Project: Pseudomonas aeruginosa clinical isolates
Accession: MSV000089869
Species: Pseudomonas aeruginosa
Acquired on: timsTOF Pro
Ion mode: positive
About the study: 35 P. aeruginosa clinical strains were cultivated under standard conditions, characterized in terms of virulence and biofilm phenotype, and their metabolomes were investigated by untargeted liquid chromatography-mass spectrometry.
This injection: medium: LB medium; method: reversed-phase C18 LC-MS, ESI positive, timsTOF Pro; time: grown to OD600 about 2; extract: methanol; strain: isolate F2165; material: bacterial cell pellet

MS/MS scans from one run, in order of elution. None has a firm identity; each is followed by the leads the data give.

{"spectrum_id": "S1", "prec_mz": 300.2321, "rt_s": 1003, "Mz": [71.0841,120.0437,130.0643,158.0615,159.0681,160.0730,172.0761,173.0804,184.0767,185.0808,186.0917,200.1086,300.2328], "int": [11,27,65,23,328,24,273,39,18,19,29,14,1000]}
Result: Likely formula C20H29NO ([M+H]+, ion C20H30NO+). Likely class: Quinolines and derivatives. A better scan would help confirm this. (p = 0.85).
Ranked candidates for C20H29NO [M+H]+: 2-Undecyl-4(1H)-quinolinone, CCCCCCCCCCCc1cc(=O)c2ccccc2[nH]1 0.28; 1-methyl-2-n-decylquinolin-4(1h)-one, CCCCCCCCCCc1cc(=O)c2ccccc2n1C 0.03; other 0.69

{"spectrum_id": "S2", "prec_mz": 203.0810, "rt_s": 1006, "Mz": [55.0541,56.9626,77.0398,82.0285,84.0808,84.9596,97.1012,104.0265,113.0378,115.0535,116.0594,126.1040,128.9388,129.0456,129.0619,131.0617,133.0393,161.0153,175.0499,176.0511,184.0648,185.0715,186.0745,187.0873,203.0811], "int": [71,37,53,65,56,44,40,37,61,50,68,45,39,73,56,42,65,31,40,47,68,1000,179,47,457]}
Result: Losses from the precursor: H2O to 185.0715. [M+H]+ of C11H10N2O2; best candidate, uncertain: Vasicinone, O=c1c2ccccc2nc2n1CCC2O. Likely class: Diazanaphthalenes. (p = 0.61).
Ranked candidates for C11H10N2O2 [M+H]+: Vasicinone, O=c1c2ccccc2nc2n1CCC2O 0.61; other 0.39

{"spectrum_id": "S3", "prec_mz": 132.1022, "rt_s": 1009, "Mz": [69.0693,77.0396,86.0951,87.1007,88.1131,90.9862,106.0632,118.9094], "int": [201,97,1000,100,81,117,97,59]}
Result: The ion is C6H14NO2+. A better scan would help confirm this.

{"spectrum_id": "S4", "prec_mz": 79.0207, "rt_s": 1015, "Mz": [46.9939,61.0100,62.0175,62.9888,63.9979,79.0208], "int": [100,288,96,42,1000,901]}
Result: Losses from the precursor: H2O to 61.0100, CH4O to 46.9939. Likely Dimethyl sulfoxide, C[S+](C)[O-] (C2H6OS, [M+H]+). (p = 0.78).
Ranked candidates for C2H6OS [M+H]+: Dimethyl sulfoxide, C[S+](C)[O-] 0.78; other 0.22

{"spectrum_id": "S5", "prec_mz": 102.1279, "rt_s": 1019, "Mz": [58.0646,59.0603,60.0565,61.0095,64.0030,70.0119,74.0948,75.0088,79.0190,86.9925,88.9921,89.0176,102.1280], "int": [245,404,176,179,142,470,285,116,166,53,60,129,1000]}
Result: Likely formula C6H15N ([M+H]+, ion C6H16N+). Some main peaks are unassigned, so the spectrum may be mixed.

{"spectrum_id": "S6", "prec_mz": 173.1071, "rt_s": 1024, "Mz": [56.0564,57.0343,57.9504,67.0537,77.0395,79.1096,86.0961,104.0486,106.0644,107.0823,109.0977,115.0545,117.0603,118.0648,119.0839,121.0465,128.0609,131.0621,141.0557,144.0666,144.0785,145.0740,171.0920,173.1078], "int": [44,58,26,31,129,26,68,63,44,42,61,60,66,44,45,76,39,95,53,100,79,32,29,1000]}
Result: Best ion formula, uncertain: C11H13N2+.

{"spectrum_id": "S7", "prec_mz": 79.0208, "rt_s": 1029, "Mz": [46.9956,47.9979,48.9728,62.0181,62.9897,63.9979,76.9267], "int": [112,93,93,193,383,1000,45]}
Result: Losses from the precursor: CH4O to 46.9956. Likely Dimethyl sulfoxide, C[S+](C)[O-] (C2H6OS, [M+H]+). (p = 0.76).
Ranked candidates for C2H6OS [M+H]+: Dimethyl sulfoxide, C[S+](C)[O-] 0.76; other 0.24

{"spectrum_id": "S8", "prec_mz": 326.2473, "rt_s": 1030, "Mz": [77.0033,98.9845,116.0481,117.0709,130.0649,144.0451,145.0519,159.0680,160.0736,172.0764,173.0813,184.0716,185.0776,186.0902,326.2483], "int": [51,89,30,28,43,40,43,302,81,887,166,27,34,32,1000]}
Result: Likely formula C22H31NO ([M+H]+, ion C22H32NO+). A better scan would help confirm this. (p = 0.80).
Ranked candidates for C22H31NO [M+H]+: 2-[(Z)-dodec-7-enyl]-1-methylquinolin-4-one, CCCCC=CCCCCCCc1cc(=O)c2ccccc2n1C 0.06; 2-[(Z)-dodec-5-enyl]-1-methylquinolin-4-one, CCCCCCC=CCCCCc1cc(=O)c2ccccc2n1C 0.04; other 0.90

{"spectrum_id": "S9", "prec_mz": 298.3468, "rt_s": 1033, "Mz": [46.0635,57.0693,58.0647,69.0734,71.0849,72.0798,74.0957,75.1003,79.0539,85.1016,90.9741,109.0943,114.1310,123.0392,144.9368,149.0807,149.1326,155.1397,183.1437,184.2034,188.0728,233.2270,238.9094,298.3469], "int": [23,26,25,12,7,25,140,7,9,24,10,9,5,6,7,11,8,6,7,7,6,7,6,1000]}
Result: The ion is C20H44N+. Likely class: Organonitrogen compounds. A better scan would help confirm this. (p = 0.98)

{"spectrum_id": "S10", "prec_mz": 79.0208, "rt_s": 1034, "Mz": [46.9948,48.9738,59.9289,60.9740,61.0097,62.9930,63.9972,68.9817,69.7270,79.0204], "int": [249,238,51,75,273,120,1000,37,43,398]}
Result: Losses from the precursor: H2O to 61.0097, CH4O to 46.9948. Likely Dimethyl sulfoxide, C[S+](C)[O-] (C2H6OS, [M+H]+). (p = 0.77).
Ranked candidates for C2H6OS [M+H]+: Dimethyl sulfoxide, C[S+](C)[O-] 0.77; other 0.23

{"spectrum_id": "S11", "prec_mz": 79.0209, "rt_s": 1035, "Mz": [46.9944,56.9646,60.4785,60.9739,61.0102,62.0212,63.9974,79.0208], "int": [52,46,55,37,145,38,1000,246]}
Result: Losses from the precursor: H2O to 61.0102. Likely Dimethyl sulfoxide, C[S+](C)[O-] (C2H6OS, [M+H]+). (p = 0.78).
Ranked candidates for C2H6OS [M+H]+: Dimethyl sulfoxide, C[S+](C)[O-] 0.78; other 0.22

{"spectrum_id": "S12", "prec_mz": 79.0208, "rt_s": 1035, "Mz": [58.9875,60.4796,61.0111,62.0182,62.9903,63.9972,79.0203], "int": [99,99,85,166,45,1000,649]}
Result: Likely Dimethyl sulfoxide, C[S+](C)[O-] (C2H6OS, [M+H]+). (p = 0.78).
Ranked candidates for C2H6OS [M+H]+: Dimethyl sulfoxide, C[S+](C)[O-] 0.78; other 0.22

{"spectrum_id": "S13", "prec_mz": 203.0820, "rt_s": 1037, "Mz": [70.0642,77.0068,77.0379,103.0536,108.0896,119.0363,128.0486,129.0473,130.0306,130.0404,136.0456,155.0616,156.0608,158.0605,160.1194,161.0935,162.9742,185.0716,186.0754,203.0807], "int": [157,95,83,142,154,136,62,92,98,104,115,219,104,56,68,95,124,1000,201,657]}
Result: Losses from the precursor: H2O to 185.0716. Likely formula C11H10N2O2 ([M+H]+, ion C11H11N2O2+). (p = 0.87).
Ranked candidates for C11H10N2O2 [M+H]+: Vasicinone, O=c1c2ccccc2nc2n1CCC2O 0.43; 1-hydroxyimino-3-methyl-3-benzazepin-2-one, Cn1ccc2ccccc2c(=NO)c1=O 0.03; other 0.54

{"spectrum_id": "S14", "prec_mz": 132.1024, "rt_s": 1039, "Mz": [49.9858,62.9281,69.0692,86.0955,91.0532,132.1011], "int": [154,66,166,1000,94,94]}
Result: The ion is C6H14NO2+.

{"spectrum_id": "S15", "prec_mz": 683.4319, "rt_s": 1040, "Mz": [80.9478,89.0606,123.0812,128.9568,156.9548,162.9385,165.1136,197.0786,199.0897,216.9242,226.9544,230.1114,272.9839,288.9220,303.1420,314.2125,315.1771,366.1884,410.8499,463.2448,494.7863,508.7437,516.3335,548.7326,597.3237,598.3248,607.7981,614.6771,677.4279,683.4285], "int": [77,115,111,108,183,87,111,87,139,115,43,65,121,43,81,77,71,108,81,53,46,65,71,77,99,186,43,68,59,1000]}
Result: Low-mass fragments fit 165.1136 C8H13N4+, 123.0812 C8H11O+. Formula: undetermined. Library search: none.
